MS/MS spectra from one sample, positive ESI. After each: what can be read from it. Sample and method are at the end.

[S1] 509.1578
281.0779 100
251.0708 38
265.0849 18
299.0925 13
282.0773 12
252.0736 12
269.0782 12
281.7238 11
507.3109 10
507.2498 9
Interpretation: Best ion formula, uncertain: C26H30KO8+. A better scan would help confirm this. It comes off at 8.4 min.
Peak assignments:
  281.0779 C12H18KO5+
  269.0782 C11H18KO5+
  265.0849 C17H13O3+
  251.0708 C16H11O3+

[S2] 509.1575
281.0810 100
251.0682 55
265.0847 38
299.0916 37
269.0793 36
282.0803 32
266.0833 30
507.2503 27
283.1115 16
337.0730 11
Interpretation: Best ion formula, uncertain: C26H30KO8+. A better scan would help confirm this. It comes off at 8.4 min.
Peak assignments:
  299.0916 C17H15O5+
  282.0803 C19H15K+•
  281.0810 C17H13O4+
  265.0847 C17H13O3+
  251.0682 C11H16KO4+

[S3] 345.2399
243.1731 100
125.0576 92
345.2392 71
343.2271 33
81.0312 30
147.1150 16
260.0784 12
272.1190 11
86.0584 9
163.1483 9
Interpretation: Best ion formula, uncertain: C20H34NaO3+. It comes off at 8.4 min.

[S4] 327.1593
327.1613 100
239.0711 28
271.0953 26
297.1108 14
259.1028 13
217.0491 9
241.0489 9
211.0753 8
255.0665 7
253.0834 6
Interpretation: Precursor loses C4H8 to 271.0953. No formula scored well. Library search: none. It comes off at 8.2 min.

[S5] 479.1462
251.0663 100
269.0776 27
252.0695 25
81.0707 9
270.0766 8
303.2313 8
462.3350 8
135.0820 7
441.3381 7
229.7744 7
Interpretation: Best ion formula, uncertain: C28H24NaO6+. A better scan would help confirm this. It comes off at 8.4 min.

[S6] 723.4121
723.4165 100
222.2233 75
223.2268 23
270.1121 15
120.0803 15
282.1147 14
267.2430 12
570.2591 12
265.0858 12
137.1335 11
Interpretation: Fragments with one fitting formula: 120.0803 C8H10N+. Possible markers: 120.0803 (phenylalanine immonium). No formula scored well. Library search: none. It comes off at 8.5 min.

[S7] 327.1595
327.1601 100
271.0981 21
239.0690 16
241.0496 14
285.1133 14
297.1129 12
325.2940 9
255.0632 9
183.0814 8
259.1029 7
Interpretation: Ion formula C20H23O4+; adduct and structure open. A better scan would help confirm this. It comes off at 8.1 min.

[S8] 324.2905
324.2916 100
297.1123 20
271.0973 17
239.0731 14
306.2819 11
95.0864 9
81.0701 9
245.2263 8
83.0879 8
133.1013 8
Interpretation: Fragments with one fitting formula: 81.0701 C6H9+. No formula scored well. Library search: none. It comes off at 8.1 min.

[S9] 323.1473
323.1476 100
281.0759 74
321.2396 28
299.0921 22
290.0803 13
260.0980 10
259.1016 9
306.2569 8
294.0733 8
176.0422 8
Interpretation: No formula scored well. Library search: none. It comes off at 8.2 min.

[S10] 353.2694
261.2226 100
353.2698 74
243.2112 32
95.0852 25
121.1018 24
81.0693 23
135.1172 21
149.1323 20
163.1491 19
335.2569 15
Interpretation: Ion formula C21H37O4+; adduct and structure open. Likely class: Fatty Acyls. It comes off at 8.2 min.
Peak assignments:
  353.2698 C21H37O4+ precursor
  335.2569 C21H35O3+ (H2O lost)
  243.2112 C18H27+
  149.1323 C11H17+
  135.1172 C10H15+
  121.1018 C9H13+
  95.0852 C7H11+
  81.0693 C6H9+

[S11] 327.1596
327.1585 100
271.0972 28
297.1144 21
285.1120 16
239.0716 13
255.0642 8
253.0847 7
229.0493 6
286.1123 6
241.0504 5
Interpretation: Ion C20H23O4+, likely [M+H]+ of C20H22O4; structure open. It comes off at 8.2 min.

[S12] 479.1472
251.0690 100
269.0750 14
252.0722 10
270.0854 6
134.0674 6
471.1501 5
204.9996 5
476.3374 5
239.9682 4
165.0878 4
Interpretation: Best ion formula, uncertain: C28H24NaO6+. A better scan would help confirm this. It comes off at 8.4 min.

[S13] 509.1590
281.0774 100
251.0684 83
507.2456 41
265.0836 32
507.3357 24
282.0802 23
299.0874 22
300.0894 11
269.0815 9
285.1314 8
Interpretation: Best ion formula, uncertain: C29H26NaO7+. A better scan would help confirm this. It comes off at 8.1 min.
Peak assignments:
  281.0774 C15H14NaO4+
  269.0815 C16H13O4+
  265.0836 C15H14NaO3+
  251.0684 C14H12NaO3+

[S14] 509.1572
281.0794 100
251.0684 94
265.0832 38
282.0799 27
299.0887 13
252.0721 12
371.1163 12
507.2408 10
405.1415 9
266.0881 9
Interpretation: Reads as metal adduct ion. It comes off at 8.4 min.

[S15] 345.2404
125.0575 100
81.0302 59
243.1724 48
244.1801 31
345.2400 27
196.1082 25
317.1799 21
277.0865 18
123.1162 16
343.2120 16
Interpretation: Best ion formula, uncertain: C20H34NaO3+. It comes off at 8.2 min.

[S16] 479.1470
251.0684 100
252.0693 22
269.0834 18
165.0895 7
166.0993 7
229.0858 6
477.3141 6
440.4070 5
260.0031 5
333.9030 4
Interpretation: Best ion formula, uncertain: C28H24NaO6+. A better scan would help confirm this. It comes off at 8.4 min.
Peak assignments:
  251.0684 C14H12NaO3+
  229.0858 C14H13O3+

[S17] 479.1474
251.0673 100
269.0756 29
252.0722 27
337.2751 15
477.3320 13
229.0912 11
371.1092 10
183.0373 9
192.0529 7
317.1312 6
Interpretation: Ion formula C28H24NaO6+; adduct and structure open. A better scan would help confirm this. It comes off at 8.1 min.

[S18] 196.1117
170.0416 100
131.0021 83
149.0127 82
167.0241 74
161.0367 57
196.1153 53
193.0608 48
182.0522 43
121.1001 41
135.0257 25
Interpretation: No formula scored well. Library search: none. It comes off at 8.2 min.

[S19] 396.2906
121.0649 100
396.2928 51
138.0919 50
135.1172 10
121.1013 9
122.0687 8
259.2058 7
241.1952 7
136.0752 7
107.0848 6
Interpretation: Fragments with one fitting formula: 136.0752 C8H10NO+, 135.1172 C10H15+, 121.1013 C9H13+, 121.0649 C8H9O+. No formula scored well. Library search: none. It comes off at 8.3 min.

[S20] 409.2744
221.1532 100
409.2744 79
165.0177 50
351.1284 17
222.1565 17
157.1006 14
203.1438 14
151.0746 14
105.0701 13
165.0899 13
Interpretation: Best ion formula, uncertain: C27H37O3+. It comes off at 8.2 min.
Peak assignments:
  409.2744 C27H37O3+ precursor
  221.1532 C14H21O2+
  203.1438 C14H19O+
  165.0899 C10H13O2+
  157.1006 C12H13+
  151.0746 C9H11O2+
  105.0701 C8H9+

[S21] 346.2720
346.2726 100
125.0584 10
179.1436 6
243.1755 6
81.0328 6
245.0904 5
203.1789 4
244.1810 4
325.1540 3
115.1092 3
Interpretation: Ion formula C20H37NNaO2+; adduct and structure open. This ion alone may not settle the call. It comes off at 8.2 min.

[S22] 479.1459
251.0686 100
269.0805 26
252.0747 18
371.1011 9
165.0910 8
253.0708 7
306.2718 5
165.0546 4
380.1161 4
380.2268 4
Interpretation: Best ion formula, uncertain: C28H24NaO6+. A better scan would help confirm this. It comes off at 8.5 min.

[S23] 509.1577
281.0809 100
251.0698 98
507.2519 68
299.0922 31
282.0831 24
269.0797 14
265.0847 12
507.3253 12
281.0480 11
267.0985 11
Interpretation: Ion C29H26NaO7+, likely [M+Na]+ of C29H26O7; structure open. A better scan would help confirm this. It comes off at 8.1 min.
Peak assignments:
  281.0809 C17H13O4+
  269.0797 C16H13O4+
  267.0985 C15H16NaO3+
  265.0847 C17H13O3+
  251.0698 C16H11O3+

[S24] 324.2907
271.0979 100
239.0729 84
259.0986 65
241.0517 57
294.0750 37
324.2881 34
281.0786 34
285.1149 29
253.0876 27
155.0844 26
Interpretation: Ion formula C20H38NO2+; adduct and structure open. A better scan would help confirm this. Some main peaks are unassigned, so the spectrum may be mixed. It comes off at 8.2 min.

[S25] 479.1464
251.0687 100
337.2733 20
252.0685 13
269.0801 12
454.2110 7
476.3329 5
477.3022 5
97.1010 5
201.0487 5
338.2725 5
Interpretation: Ion formula C28H24NaO6+; adduct and structure open. A better scan would help confirm this. It comes off at 8.2 min.

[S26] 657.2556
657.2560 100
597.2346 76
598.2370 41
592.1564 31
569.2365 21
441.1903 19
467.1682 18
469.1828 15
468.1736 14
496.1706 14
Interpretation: Best ion formula, uncertain: C35H37N4O9+. A better scan would help confirm this. It comes off at 8.4 min.

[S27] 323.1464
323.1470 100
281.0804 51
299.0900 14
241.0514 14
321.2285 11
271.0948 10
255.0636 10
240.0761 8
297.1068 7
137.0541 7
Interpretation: No formula scored well. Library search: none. It comes off at 8.4 min.

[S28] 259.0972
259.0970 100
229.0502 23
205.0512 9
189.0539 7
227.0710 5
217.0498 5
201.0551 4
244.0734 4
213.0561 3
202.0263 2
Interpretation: Ion C15H15O4+, likely [M+H]+ of C15H14O4; structure open. Likely class: Coumarins and derivatives. It comes off at 8.3 min.
Chance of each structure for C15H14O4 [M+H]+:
  Xanthoxyletin, COc1c2c(cc3oc(=O)ccc13)OC(C)(C)C=C2 (24%)
  5-Methoxyseselin, COc1cc2c(c3oc(=O)ccc13)C=CC(C)(C)O2 (7%)
  none of these (69%)
Peak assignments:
  259.0970 C15H15O4+ precursor
  244.0734 C14H12O4+•
  229.0502 C13H9O4+ (C2H6 lost)
  227.0710 C14H11O3+ (CH4O lost)
  217.0498 C12H9O4+ (C3H6 lost)
  202.0263 C11H6O4+•
  201.0551 C12H9O3+ (C3H6O lost)
  189.0539 C11H9O3+ (C4H6O lost)

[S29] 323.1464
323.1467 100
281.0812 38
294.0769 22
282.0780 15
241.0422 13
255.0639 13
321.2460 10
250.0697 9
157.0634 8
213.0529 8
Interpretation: No formula scored well. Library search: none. It comes off at 8.4 min.

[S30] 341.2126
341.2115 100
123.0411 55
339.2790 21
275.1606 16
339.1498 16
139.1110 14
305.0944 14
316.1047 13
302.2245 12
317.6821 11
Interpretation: Best ion formula, uncertain: C22H29O3+. A better scan would help confirm this. Some main peaks are unassigned, so the spectrum may be mixed. It comes off at 8.2 min.

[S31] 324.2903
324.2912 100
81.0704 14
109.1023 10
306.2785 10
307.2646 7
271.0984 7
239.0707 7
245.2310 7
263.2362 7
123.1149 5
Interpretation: Ion C20H38NO2+, likely [M+H]+ of C20H37NO2; structure open. It comes off at 8.1 min.

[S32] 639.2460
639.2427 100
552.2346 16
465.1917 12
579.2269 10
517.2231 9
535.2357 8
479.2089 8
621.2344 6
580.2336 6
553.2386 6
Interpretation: Ion C35H35N4O8+, likely [M+H]+ of C35H34N4O8; structure open. Likely class: Tetrapyrroles and derivatives. It comes off at 8.5 min.
Peak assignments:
  639.2427 C35H35N4O8+ precursor
  621.2344 C35H33N4O7+ (H2O lost)
  535.2357 C34H33NO5+•

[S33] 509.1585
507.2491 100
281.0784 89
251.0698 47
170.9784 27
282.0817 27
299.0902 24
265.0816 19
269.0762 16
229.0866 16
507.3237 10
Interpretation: Best ion formula, uncertain: C29H26NaO7+. A better scan would help confirm this. It comes off at 8.2 min.

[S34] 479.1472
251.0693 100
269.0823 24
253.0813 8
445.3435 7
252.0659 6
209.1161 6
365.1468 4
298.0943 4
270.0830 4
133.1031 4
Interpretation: Best ion formula, uncertain: C28H24NaO6+. A better scan would help confirm this. It comes off at 8.5 min.
Peak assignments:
  251.0693 C16H11O3+
  209.1161 C12H17O3+

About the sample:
Sample origin: Citrus sinensis
Instrument: maXis 4G
Preparation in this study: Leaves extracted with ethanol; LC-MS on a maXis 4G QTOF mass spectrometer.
Material: leaf
Extract: ethanol
Method: maXis 4G LC-MS
Data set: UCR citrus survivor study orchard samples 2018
